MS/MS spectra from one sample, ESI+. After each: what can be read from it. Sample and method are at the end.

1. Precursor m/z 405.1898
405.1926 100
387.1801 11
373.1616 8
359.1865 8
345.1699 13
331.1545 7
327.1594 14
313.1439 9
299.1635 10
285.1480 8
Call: Formula candidates: C23H25N4O3+ (score 0.11, explains 90%). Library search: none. RT = 7.1 min

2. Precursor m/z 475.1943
475.1920 100 C25H31O9+ precursor
457.2332 3
457.1737 4
443.1647 5
431.2024 4
415.1720 3
397.2063 3
397.1566 3
355.1515 4 C21H23O5+
337.1432 4 C21H21O4+
Call: Tentative composition C25H31O9+. A better scan would help confirm this. RT = 7.2 min

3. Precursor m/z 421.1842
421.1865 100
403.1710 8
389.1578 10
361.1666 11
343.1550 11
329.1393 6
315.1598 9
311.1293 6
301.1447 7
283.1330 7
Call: The ion is C22H29O8+. A better scan would help confirm this. RT = 7.1 min

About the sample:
Source given for the study: environmental samples
Acquired on: Q Exactive
Sample metadata: material: deep seawater dissolved organic matter; setting: Eastern Tropical North Pacific, deep water (>500 m)
Study: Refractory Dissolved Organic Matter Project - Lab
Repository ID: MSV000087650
